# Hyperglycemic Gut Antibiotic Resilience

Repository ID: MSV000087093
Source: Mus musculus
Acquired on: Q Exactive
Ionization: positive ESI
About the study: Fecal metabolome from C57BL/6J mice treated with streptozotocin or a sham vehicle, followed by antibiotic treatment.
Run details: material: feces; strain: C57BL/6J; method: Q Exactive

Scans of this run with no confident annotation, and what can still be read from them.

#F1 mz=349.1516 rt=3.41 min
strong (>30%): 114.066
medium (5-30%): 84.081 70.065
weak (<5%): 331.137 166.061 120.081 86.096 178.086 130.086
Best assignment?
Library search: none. Formula: undetermined. Small ions: 84.081 C5H10N+, 70.065 C4H8N+.

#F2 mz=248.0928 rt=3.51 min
strong (>30%): 202.086 [C12H12NO2+ (CH2O2 lost)] 107.049 [C7H7O+]
medium (5-30%): 96.044 [C5H6NO+] 174.092 [C11H12NO+ (C2H2O3 lost)] 248.093 [C13H14NO4+ precursor]
weak (<5%): 119.049 [C8H7O+] 85.029 95.049 123.044
Identity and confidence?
Ion formula probably C13H14NO4+.

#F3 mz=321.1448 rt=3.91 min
strong (>30%): 124.076 [C7H10NO+]
medium (5-30%): 96.081 [C6H10N+] 84.081 [C5H10N+] 166.086 [C9H12NO2+] 136.076 [C8H10NO+] 138.091 [C8H12NO+]
weak (<5%): 198.112 [C10H16NO3+] 182.081 55.054 120.081 306.134 86.096 60.056 79.054 164.071
Identity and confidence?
Likely formula C16H20N2O5 ([M+H]+, ion C16H21N2O5+).

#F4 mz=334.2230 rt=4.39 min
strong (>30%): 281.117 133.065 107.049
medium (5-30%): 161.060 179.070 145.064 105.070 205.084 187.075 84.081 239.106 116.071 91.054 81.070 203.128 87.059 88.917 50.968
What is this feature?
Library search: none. Formula: undetermined. Small ions: 116.071 C5H10NO2+, 105.070 C8H9+, 91.054 C7H7+, 84.081 C5H10N+, 81.070 C6H9+.

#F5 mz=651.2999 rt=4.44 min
strong (>30%): 100.076 [C5H10NO+] 619.275 [C33H39N4O8+ (CH4O lost)] 337.118 [C19H17N2O4+] 279.112 [C17H15N2O2+] 478.198 [C26H28N3O6+] 309.124 [C18H17N2O3+] 339.133 [C19H19N2O4+]
medium (5-30%): 247.129 [C10H19N2O5+] 297.123 [C17H17N2O3+] 166.086 [C9H12NO2+] 70.065 [C4H8N+] 265.134 [C17H17N2O+] 510.225 140.071 [C7H10NO2+] 116.070 [C5H10NO2+] 388.208 [C17H30N3O7+] 120.081 [C8H10N+] 338.127 [C19H18N2O4+•] 360.214 651.307 [C34H43N4O9+ precursor] 263.140 [C14H19N2O3+] 86.096 [C5H12N+]
What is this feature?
Ion formula probably C34H43N4O9+. This scan alone may not settle the call.

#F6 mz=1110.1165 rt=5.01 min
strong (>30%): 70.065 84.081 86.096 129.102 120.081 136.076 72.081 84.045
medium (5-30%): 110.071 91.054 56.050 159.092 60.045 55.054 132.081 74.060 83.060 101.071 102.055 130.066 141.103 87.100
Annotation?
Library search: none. Formula: undetermined. Small ions: 159.092 C10H11N2+, 141.103 C7H13N2O+, 136.076 C8H10NO+, 132.081 C9H10N+, 130.066 C9H8N+, 120.081 C8H10N+, 102.055 C4H8NO2+, 101.071 C4H9N2O+, 91.054 C7H7+, 86.096 C5H12N+, 84.081 C5H10N+, 84.045 C4H6NO+, 83.060 C4H7N2+, 74.060 C3H8NO+, 72.081 C4H10N+, 70.065 C4H8N+, 60.045 C2H6NO+, 56.050 C3H6N+, 55.054 C4H7+.

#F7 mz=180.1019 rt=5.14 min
strong (>30%): 180.102 [C10H14NO2+ precursor]
medium (5-30%): 120.081 [C8H10N+ (C2H4O2 lost)] 121.089 [C8H11N+•] 138.092 [C8H12NO+ (C2H2O lost)] 69.045 112.050 162.091 [C10H12NO+ (H2O lost)] 136.112 [C9H14N+ (CO2 lost)] 134.096 [C9H12N+ (CH2O2 lost)] 177.890 91.054 [C7H7+ (C3H7NO2 lost)]
weak (<5%): 62.060 [C2H8NO+] 116.972 94.034 116.094 83.049 [C5H7O+ (C5H7NO lost)] 84.919
Annotation?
Likely formula C10H13NO2 ([M+H]+, ion C10H14NO2+). This scan alone may not settle the call.

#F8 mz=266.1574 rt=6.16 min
strong (>30%): 266.157 [C15H24NOS+ precursor] 126.037 [C6H8NS+]
medium (5-30%): 70.065 [C4H8N+] 82.065 [C5H8N+]
weak (<5%): 96.117
Which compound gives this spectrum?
Likely formula C15H23NOS ([M+H]+, ion C15H24NOS+).

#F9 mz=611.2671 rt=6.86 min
strong (>30%): 478.262 [C22H40NO10+] 126.022 [C2H8NO3S+] 514.283 [C26H44NO7S+ (H3NO3S lost)] 335.236 496.275 [C23H46NO6S2+] 460.252 [C22H38NO9+]
medium (5-30%): 531.308 [C26H47N2O7S+ (SO3 lost)] 208.064 [C7H14NO4S+] 227.144 [C16H19O+] 353.247 235.148 171.117 [C13H15+] 317.227 183.117 [C14H15+] 159.117 [C12H15+] 131.085 [C10H11+] 157.101 [C12H13+] 225.163 [C17H21+] 147.117 [C11H15+] 95.085 [C7H11+] 378.170 93.070 [C7H9+]
What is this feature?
Likely formula C26H43NO10S2 ([M+NH4]+, ion C26H47N2O10S2+).
Chance of each structure for C26H43NO10S2 [M+NH4]+: 6% CC(CCC(=O)NCCS(=O)(=O)O)C1CCC2C3C(=O)CC4CC(OS(=O)(=O)O)CCC4(C)C3CC(O)C12C (in silico); 4% CC(CCC(=O)NCCS(=O)(=O)O)C1CCC2C3C(OS(=O)(=O)O)CC4CC(=O)CCC4(C)C3CC(O)C12C (in silico); 90% other

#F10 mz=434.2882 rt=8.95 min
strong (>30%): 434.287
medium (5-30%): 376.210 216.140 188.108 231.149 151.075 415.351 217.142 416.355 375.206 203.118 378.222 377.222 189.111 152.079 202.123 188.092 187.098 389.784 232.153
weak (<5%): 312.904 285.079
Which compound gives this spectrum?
Ion formula C28H37N2O2+; adduct and structure open. What was isolated is the M+1 isotope of that ion.

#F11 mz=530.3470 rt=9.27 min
strong (>30%): 133.101 [C10H13+]
medium (5-30%): 91.054 [C7H7+] 189.112 [C9H17O4+] 171.101 [C9H15O3+] 149.096 [C10H13O+] 57.070 [C4H9+] 85.065 [C5H9O+] 153.091 [C9H13O2+] 81.070 [C6H9+] 69.070 [C5H9+] 154.049 144.907 263.951
weak (<5%): 86.101 81.033 [C5H5O+] 131.935 127.842 60.956 55.054 [C4H7+]
What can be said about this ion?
Likely formula C31H44O6 ([M+NH4]+, ion C31H48NO6+).
